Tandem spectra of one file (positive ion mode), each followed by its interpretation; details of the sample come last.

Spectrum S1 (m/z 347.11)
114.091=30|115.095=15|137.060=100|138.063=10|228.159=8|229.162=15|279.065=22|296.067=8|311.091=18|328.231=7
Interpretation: Formula: undetermined. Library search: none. Eluted at 1.7 min.

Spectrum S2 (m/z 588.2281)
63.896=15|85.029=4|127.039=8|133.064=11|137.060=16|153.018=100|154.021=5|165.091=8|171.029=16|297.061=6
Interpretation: Formula: undetermined. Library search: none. Eluted at 1.7 min.

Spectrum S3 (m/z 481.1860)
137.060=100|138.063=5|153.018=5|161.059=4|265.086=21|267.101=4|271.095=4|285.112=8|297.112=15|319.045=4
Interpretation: Formula: undetermined. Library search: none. Eluted at 1.7 min.

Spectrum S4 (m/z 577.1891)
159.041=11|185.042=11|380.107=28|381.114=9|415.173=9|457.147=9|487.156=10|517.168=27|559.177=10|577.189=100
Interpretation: Formula: undetermined. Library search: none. Eluted at 1.8 min.

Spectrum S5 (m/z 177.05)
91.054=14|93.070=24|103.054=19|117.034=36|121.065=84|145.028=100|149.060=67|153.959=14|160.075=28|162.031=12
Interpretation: By mass alone: 103.054 C8H7+, 91.054 C7H7+. Formula: undetermined. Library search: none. Eluted at 1.8 min.

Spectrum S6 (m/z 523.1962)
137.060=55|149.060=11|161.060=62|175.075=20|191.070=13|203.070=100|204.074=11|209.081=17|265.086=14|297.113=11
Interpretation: Formula: undetermined. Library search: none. Eluted at 1.8 min.

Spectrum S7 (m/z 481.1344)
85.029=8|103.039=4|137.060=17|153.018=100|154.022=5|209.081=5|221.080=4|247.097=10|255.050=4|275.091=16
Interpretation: By mass alone: 85.029 C4H5O2+. Formula: undetermined. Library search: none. Eluted at 1.9 min.

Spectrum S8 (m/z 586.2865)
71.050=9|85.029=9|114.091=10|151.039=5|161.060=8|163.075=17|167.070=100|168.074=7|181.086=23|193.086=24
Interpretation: By mass alone: 85.029 C4H5O2+. Formula: undetermined. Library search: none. Eluted at 2.2 min.

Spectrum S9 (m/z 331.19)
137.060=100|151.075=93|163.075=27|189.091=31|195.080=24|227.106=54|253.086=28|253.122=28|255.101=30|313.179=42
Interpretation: Formula: undetermined. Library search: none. Eluted at 2.2 min.

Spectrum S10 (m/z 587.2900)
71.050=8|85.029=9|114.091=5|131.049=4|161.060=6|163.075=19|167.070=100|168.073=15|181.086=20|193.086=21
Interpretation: Likely formula C28H40O12 ([M+NH4]+, ion C28H44NO12+). The selected precursor is its M+1 isotope peak. (p = 0.80). Eluted at 2.2 min.

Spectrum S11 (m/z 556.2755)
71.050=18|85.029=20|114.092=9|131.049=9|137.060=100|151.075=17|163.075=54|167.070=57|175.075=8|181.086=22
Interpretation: By mass alone: 85.029 C4H5O2+. Formula: undetermined. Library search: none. Eluted at 2.3 min.

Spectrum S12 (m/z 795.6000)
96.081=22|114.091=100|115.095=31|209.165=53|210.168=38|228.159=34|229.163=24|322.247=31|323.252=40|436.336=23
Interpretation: By mass alone: 96.081 C6H10N+. Formula: undetermined. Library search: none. Eluted at 2.4 min.

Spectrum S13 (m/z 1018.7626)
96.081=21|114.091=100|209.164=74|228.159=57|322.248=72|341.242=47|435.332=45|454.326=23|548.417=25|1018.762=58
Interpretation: By mass alone: 96.081 C6H10N+. Formula: undetermined. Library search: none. Eluted at 2.6 min.

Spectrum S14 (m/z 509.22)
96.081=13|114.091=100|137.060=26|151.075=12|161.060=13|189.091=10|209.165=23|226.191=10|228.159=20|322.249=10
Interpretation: By mass alone: 96.081 C6H10N+. Formula: undetermined. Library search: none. Eluted at 2.7 min.

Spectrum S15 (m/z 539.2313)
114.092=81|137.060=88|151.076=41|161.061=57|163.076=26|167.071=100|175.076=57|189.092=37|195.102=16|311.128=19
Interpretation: Formula: undetermined. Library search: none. Eluted at 2.7 min.

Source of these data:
Organism: Euphorbiaceae
Instrument: Q-Exactive Plus
Preparation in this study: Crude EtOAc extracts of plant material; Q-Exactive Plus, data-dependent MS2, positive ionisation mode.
Extract: ethyl acetate
Material: plant crude extract
Method: Q-Exactive Plus, ddMS2, positive mode
Setting: New Caledonia
Title: New Caledonian Euphorbiaceae part1
Repository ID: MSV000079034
